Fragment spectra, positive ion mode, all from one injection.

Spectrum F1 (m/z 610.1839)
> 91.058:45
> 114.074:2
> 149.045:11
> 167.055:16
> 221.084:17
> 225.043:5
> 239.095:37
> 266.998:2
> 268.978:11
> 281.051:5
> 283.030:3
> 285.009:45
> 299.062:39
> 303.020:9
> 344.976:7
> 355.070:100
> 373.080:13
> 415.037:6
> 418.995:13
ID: Reads as siloxane background ion. It comes off at 11.4 min.

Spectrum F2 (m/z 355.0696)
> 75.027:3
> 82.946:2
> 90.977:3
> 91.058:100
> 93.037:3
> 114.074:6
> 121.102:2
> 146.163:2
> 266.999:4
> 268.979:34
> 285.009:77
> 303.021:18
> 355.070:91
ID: Reads as siloxane background ion. It comes off at 11.5 min.

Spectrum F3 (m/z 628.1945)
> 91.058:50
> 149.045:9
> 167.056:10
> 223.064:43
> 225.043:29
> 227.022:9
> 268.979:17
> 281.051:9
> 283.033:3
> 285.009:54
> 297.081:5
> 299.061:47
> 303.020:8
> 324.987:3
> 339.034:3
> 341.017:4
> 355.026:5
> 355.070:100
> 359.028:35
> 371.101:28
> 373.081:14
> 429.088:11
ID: Reads as siloxane background ion. It comes off at 11.6 min.

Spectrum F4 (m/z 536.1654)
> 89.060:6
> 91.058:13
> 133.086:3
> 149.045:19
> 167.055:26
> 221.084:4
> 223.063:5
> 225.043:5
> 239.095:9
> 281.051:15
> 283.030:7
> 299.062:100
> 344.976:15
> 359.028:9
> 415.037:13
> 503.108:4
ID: Fragments with one fitting formula: 149.045 C5H9O5+, 89.060 C4H9O2+. It comes off at 11.7 min.

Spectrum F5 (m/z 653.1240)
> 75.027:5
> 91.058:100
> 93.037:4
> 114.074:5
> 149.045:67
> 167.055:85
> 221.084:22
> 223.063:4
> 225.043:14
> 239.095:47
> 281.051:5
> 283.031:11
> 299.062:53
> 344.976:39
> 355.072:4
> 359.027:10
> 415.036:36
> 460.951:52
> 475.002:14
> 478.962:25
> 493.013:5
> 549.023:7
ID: Reads as siloxane background ion. It comes off at 11.7 min.

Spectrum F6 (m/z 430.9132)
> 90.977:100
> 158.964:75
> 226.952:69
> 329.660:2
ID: Reads as salt cluster ion (C6H6O12Na7+). It comes off at 11.8 min.

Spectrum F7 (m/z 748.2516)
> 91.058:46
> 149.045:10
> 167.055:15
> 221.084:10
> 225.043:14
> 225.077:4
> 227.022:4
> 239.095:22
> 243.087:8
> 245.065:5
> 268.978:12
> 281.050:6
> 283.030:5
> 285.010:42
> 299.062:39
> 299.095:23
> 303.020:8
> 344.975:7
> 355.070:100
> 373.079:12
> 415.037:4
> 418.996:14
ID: Reads as siloxane background ion. It comes off at 11.8 min.

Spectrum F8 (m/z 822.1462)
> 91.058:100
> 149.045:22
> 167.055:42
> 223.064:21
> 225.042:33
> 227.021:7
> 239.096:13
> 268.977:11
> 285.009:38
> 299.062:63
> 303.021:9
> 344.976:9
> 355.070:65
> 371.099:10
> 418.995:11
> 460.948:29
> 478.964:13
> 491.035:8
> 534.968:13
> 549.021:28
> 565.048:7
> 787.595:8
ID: Reads as siloxane background ion. It comes off at 11.9 min.

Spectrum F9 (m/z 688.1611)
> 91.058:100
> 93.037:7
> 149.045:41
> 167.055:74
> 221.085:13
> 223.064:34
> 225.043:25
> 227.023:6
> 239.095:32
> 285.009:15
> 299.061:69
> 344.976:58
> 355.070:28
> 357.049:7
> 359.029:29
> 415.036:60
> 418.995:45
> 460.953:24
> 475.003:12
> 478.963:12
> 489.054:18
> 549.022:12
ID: Reads as siloxane background ion. It comes off at 11.9 min.

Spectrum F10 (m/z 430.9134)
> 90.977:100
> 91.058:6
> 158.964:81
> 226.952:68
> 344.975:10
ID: Reads as salt cluster ion (C6H6O12Na7+). It comes off at 12.0 min.

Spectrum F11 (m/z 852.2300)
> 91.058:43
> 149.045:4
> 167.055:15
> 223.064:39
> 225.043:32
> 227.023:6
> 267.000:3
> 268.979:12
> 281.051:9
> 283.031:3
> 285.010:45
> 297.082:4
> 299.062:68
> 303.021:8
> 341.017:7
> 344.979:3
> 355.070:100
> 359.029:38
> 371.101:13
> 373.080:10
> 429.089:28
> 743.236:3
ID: Reads as siloxane background ion. It comes off at 12.0 min.

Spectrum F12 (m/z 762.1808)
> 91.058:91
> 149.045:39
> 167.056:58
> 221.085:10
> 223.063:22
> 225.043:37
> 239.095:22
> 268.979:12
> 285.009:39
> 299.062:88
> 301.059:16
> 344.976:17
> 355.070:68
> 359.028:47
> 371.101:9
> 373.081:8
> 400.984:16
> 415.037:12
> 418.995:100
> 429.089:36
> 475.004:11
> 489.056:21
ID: Reads as siloxane background ion. It comes off at 12.0 min.

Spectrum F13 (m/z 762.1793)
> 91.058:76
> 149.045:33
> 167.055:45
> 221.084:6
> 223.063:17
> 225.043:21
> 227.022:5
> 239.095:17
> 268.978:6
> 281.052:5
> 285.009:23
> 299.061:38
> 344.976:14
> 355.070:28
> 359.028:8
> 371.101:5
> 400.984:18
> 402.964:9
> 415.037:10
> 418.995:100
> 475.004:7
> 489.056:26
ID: Reads as siloxane background ion. It comes off at 12.1 min.

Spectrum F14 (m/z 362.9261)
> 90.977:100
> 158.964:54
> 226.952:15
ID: Reads as salt cluster ion (C5H5O10Na6+). It comes off at 12.1 min.

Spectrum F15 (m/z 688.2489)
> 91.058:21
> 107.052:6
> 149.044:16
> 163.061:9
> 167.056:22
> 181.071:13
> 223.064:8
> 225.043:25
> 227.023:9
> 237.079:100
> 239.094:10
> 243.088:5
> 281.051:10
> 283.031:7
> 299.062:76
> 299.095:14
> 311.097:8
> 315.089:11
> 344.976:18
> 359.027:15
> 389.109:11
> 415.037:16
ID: Reads as siloxane background ion. It comes off at 12.2 min.

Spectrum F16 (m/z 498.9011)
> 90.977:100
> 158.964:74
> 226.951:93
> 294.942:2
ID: Reads as salt cluster ion (C7H3O10F6Na6+). It comes off at 12.2 min.

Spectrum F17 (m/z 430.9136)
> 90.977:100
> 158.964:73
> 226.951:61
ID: Reads as salt cluster ion (C6H6O12Na7+). It comes off at 12.2 min.

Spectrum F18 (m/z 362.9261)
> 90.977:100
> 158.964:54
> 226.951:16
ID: Reads as salt cluster ion (C5H5O10Na6+). It comes off at 12.2 min.

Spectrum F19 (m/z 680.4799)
> 327.078:23 C18H16O4P+
> 383.141:43 C22H24O4P+
> 439.203:71 C26H32O4P+
> 495.266:100 C30H40O4P+
> 551.328:53 C34H48O4P+
> 607.391:53 C38H56O4P+
> 663.454:30 C42H64O4P+
ID: [M+NH4]+ of C42H63O4P, probably Tris(2,4-di-tert-butylphenyl)phosphate, CC(C)(C)c1ccc(OP(=O)(Oc2ccc(C(C)(C)C)cc2C(C)(C)C)Oc2ccc(C(C)(C)C)cc2C(C)(C)C)c(C(C)(C)C)c1. It comes off at 12.2 min.
Structure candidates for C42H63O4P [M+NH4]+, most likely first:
- Tris(2,4-di-tert-butylphenyl)phosphate, CC(C)(C)c1ccc(OP(=O)(Oc2ccc(C(C)(C)C)cc2C(C)(C)C)Oc2ccc(C(C)(C)C)cc2C(C)(C)C)c(C(C)(C)C)c1 84%
- something else 16%

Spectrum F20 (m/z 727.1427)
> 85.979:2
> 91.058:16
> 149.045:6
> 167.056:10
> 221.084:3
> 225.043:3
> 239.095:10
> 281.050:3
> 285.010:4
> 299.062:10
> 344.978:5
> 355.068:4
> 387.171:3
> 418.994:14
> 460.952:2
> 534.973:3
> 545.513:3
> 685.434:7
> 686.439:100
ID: Reads as siloxane background ion. This scan alone may not settle the call. It comes off at 12.3 min.

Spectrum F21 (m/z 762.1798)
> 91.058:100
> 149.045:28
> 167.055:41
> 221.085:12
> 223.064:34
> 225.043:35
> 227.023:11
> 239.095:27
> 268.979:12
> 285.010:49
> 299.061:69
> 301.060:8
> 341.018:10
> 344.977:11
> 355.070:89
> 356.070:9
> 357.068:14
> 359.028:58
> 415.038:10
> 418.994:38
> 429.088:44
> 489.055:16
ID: Reads as siloxane background ion. It comes off at 12.3 min.

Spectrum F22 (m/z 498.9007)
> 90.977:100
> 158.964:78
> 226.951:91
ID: Reads as salt cluster ion (C7H3O10F6Na6+). It comes off at 12.3 min.

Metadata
Source given for the study: environmental samples
Acquired on: Q Exactive
Study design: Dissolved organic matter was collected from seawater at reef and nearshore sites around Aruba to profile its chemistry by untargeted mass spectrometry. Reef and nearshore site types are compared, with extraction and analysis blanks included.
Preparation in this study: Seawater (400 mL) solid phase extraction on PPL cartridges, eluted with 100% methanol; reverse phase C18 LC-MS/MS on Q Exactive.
Method: C18 reverse phase, Q Exactive
Extract: solid phase extraction (PPL), methanol elution
Material: seawater dissolved organic matter
Setting: nearshore
Depth (m): 10
Study: DOM samples from Aruba 2019
